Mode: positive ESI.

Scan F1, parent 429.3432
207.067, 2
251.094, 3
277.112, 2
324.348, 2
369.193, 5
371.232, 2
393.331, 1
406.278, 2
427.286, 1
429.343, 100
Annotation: No confident formula. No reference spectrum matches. Retention 431 s.

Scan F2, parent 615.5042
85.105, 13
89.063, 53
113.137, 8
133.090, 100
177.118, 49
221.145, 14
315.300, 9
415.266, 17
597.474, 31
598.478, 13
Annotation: Tentative composition C37H68NaO5+. The call may need more than this one scan. Some main peaks are unassigned, so the spectrum may be mixed. Retention 439 s.

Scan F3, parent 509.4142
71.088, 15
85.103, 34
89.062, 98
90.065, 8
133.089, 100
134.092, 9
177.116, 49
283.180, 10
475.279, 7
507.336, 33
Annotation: Fragments with one fitting formula: 85.103 C6H13+. No confident formula. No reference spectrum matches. Retention 440 s.

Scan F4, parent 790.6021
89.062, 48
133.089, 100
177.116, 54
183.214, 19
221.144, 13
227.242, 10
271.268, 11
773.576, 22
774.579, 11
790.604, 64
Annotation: Precursor loses NH3 to 773.576. No confident formula. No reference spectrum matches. Retention 445 s.

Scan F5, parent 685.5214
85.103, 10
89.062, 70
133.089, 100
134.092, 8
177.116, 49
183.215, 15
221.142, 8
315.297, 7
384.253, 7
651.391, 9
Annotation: Fragments with one fitting formula: 85.103 C6H13+. No confident formula. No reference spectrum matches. Retention 447 s.

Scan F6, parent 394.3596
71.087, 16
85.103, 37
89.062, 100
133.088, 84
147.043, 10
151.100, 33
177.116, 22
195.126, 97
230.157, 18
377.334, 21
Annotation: Precursor loses NH3 to 377.334. Fragments with one fitting formula: 89.062 C4H9O2+, 71.087 C5H11+. No confident formula. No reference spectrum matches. Retention 453 s.

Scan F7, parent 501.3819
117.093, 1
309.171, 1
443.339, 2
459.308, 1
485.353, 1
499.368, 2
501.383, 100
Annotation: Tentative composition C26H54NaO7+. Another ion of the same compound would help confirm this. Retention 458 s.

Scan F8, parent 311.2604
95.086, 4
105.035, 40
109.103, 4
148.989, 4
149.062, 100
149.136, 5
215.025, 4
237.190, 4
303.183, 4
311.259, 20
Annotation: Ranked ion formulas (unconfirmed): C19H35O3+ (57% of fragment height). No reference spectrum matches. Retention 463 s.

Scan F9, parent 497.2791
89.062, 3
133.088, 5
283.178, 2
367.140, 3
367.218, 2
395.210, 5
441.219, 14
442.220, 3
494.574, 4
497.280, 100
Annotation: Precursor loses C4H8 to 441.219. Fragments with one fitting formula: 89.062 C4H9O2+. No confident formula. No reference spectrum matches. Retention 464 s.

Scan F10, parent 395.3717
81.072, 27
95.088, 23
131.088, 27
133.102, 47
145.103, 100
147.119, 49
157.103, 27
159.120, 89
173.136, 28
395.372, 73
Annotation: Tentative composition C29H47+. Class: Steroids and steroid derivatives. A better scan would help confirm this. Retention 467 s.

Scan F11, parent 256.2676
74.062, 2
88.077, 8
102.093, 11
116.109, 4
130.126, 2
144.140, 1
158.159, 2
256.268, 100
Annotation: Fragments with one fitting formula: 144.140 C8H18NO+, 88.077 C4H10NO+, 74.062 C3H8NO+. No confident formula. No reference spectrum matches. Retention 467 s.

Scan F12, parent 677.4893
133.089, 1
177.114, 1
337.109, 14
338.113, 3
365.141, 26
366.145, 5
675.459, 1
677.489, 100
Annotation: Tentative composition C34H70NaO11+. Another ion of the same compound would help confirm this. Retention 469 s.

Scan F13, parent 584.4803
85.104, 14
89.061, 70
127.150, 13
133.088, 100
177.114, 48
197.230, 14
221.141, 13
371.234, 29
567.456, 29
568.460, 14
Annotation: Precursor loses NH3 to 567.456. Tentative composition C30H66NO9+. A better scan would help confirm this. Retention 471 s.

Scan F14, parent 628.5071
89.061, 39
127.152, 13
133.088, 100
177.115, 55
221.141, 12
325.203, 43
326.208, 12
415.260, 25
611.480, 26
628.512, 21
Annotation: Precursor loses NH3 to 611.480. Tentative composition C32H70NO10+. A better scan would help confirm this. Retention 471 s.

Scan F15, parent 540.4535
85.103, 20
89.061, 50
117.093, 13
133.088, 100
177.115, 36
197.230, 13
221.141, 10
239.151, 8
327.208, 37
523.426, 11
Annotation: Precursor loses NH3 to 523.426. Tentative composition C28H62NO8+. A better scan would help confirm this. Retention 473 s.

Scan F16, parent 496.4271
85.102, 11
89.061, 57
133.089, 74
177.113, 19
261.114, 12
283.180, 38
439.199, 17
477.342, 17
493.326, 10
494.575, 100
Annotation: Tentative composition C26H58NO7+. A better scan would help confirm this. Retention 476 s.

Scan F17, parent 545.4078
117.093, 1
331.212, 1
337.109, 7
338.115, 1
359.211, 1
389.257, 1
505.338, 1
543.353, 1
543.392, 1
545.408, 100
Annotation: Tentative composition C28H58NaO8+. Another ion of the same compound would help confirm this. Retention 479 s.

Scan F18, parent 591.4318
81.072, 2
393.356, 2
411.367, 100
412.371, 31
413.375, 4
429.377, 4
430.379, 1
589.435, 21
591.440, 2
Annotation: Precursor loses C6H12O6 to 411.367. Tentative composition C35H59O7+. A better scan would help confirm this. Retention 480 s.
Chance of each structure for C35H58O7 [M+H]+: CCC(CCC(C)C1CCC2C3C(=O)C=C4CC(OC5OC(CO)C(O)C(O)C5O)CCC4(C)C3CCC12C)C(C)C, p=18% | other, p=82%

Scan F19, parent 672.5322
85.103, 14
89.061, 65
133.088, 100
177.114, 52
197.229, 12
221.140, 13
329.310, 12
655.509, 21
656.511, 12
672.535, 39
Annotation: Precursor loses NH3 to 655.509. Tentative composition C34H74NO11+. Class: Organooxygen compounds. A better scan would help confirm this. Retention 482 s.

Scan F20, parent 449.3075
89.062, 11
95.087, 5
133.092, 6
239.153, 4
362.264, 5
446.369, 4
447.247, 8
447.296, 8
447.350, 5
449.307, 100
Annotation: Tentative composition C28H42NaO3+. Another ion of the same compound would help confirm this. Retention 483 s.

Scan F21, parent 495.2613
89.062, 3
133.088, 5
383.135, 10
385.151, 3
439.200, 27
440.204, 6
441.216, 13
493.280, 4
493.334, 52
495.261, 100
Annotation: Precursor loses C4H8 to 439.200. Tentative composition C30H40O4P+. A better scan would help confirm this. Retention 485 s.

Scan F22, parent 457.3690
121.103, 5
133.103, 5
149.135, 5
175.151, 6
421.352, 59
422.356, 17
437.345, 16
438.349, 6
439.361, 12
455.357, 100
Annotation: Precursor loses H2O to 439.361. Fragments with one fitting formula: 121.103 C9H13+. Ranked ion formulas (unconfirmed): C27H53O3S+ (93% of fragment height). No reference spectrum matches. Retention 485 s.

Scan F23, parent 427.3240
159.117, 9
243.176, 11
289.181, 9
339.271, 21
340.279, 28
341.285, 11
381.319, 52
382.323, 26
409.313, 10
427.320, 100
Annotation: Precursor loses H2O to 409.313, CH2O2 to 381.319. C28H43O3+; most likely C28H42O3 as [M+H]+. No structure assigned. A better scan would help confirm this. Retention 487 s.
Chance of each structure for C28H42O3 [M+H]+: CC1(C)CCCC2(C)C1CCC1(C)C3CCC4(C)CCC(C(=O)O)CC4C3=CC(=O)C12, p=28% | other, p=72%

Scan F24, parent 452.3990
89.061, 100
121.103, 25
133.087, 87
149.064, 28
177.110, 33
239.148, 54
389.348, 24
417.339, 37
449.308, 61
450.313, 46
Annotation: Tentative composition C24H54NO6+. A better scan would help confirm this. Retention 489 s.

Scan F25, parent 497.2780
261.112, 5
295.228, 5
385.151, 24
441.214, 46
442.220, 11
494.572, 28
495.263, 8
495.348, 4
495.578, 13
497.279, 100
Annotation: Precursor loses C4H8 to 441.214. [M+Na]+ of C28H43O4P; best candidate, uncertain: bis(2,4-ditert-butylphenyl) hydrogen phosphate, CC(C)(C)c1ccc(OP(=O)(O)Oc2ccc(C(C)(C)C)cc2C(C)(C)C)c(C(C)(C)C)c1. Another ion of the same compound would help confirm this. Retention 491 s.

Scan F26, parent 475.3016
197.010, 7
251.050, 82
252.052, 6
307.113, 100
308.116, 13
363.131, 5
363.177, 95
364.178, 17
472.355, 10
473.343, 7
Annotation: Fragment formulas: 363.177 C20H28O4P+, 307.113 C16H20O4P+. C28H44O4P+; most likely C28H43O4P as [M+H]+. No structure assigned. Class: Organic phosphoric acids and derivatives. Retention 492 s.
Chance of each structure for C28H43O4P [M+H]+: bis(2,4-ditert-butylphenyl) hydrogen phosphate, CC(C)(C)c1ccc(OP(=O)(O)Oc2ccc(C(C)(C)C)cc2C(C)(C)C)c(C(C)(C)C)c1, p=30% | bis(2,6-ditert-butylphenyl) hydrogen phosphate, CC(C)(C)c1cccc(C(C)(C)C)c1OP(=O)(O)Oc1c(C(C)(C)C)cccc1C(C)(C)C, p=7% | CC(C)(C)CC(C)(C)c1ccc(OP(=O)(O)Oc2ccc(C(C)(C)CC(C)(C)C)cc2)cc1, p=4% | bis(3,5-ditert-butylphenyl) hydrogen phosphate, CC(C)(C)c1cc(OP(=O)(O)Oc2cc(C(C)(C)C)cc(C(C)(C)C)c2)cc(C(C)(C)C)c1, p=3% | other, p=56%

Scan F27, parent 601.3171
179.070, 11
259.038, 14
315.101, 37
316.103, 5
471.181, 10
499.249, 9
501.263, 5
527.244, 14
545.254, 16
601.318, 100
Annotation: Precursor loses C4H8 to 545.254. C28H51NaO10P+; most likely C28H51O10P as [M+Na]+. No structure assigned. A better scan would help confirm this. Retention 493 s.

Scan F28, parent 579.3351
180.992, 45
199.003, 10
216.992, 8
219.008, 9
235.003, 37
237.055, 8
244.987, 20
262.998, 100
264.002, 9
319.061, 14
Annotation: Tentative composition C28H52O10P+. A better scan would help confirm this. Retention 495 s.

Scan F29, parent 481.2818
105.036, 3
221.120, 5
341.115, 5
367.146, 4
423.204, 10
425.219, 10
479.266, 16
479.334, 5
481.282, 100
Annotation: Precursor loses C4H8 to 425.219. Tentative composition C32H37N2O2+. A better scan would help confirm this. Retention 497 s.

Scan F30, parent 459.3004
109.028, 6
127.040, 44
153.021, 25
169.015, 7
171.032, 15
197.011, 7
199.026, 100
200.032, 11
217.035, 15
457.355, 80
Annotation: C24H43O8+; most likely C24H42O8 as [M+H]+. No structure assigned. Class: Carboxylic acids and derivatives. A better scan would help confirm this. Retention 497 s.
Chance of each structure for C24H42O8 [M+H]+: tetrabutyl butane-1,2,3,4-tetracarboxylate, CCCCOC(=O)CC(C(=O)OCCCC)C(CC(=O)OCCCC)C(=O)OCCCC, p=27% | tetrakis(2-methylpropyl) butane-1,2,3,4-tetracarboxylate, CC(C)COC(=O)CC(C(=O)OCC(C)C)C(CC(=O)OCC(C)C)C(=O)OCC(C)C, p=9% | tetrabutan-2-yl butane-1,2,3,4-tetracarboxylate, CCC(C)OC(=O)CC(C(=O)OC(C)CC)C(CC(=O)OC(C)CC)C(=O)OC(C)CC, p=3% | other, p=61%

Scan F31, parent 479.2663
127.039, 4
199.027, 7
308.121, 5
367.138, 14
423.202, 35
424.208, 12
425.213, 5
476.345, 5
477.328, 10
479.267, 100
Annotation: Precursor loses C4H8 to 423.202. No confident formula. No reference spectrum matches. Retention 498 s.

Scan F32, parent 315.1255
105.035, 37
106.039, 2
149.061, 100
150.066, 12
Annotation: [M+H]+ of C18H18O5; probably Diethylene glycol dibenzoate, O=C(OCCOCCOC(=O)c1ccccc1)c1ccccc1 or a near isomer. Retention 500 s.
Chance of each structure for C18H18O5 [M+H]+: Diethylene glycol dibenzoate, O=C(OCCOCCOC(=O)c1ccccc1)c1ccccc1, p=45% | other, p=55%

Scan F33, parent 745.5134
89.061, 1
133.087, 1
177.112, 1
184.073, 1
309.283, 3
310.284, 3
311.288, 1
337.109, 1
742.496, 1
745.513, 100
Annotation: Tentative composition C38H74NaO12+. Another ion of the same compound would help confirm this. Retention 508 s.

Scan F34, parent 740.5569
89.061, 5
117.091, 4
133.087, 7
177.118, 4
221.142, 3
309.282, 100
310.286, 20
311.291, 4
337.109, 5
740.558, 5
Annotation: C38H78NO12+; most likely C38H74O12 as [M+NH4]+. No structure assigned. A better scan would help confirm this. Retention 509 s.
Chance of each structure for C38H74O12 [M+NH4]+: CCCCCCCCC=CCCCCCCCC(=O)OCCOCCOCCOCCOCCOCCOCCOCCOCCOCCO (in silico), p=18% | other, p=82%

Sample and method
Sample origin: Homo sapiens
Mass spectrometer: maXis
Study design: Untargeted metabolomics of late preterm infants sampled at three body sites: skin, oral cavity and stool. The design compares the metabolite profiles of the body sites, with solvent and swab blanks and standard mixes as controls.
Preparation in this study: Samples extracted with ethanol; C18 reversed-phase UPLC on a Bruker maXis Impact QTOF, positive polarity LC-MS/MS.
Material: oral cavity swab
Method: C18 RP-UPLC maXis Impact positive mode
Clinical group: healthy late preterm infant
